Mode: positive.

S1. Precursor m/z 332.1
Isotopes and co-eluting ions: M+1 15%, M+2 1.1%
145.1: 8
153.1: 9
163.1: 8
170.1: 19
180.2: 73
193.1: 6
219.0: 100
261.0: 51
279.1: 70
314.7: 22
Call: Tentative composition C14H22NO8+. The call may need more than this one scan. Eluted at 16.2 min. Energy setting: 35.

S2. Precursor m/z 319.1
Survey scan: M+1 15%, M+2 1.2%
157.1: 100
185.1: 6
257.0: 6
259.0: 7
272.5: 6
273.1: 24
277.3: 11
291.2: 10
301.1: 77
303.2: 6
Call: Tentative composition C15H19N4O4+. The call may need more than this one scan. Eluted at 16.2 min. Energy setting: 35.

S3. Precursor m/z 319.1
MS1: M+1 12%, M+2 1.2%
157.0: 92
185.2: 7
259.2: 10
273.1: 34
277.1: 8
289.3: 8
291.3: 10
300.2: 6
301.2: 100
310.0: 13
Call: Tentative composition C15H19N4O4+. The call may need more than this one scan. Eluted at 16.2 min. Energy setting: 35.

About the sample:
Listed for the study as a whole: Medicago truncatula, blank sample
Acquired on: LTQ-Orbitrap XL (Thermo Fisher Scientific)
Run details: cultivar: Jemalong A17; organism: Medicago truncatula; treatment: 15N-labeled; tissue: shoot
Data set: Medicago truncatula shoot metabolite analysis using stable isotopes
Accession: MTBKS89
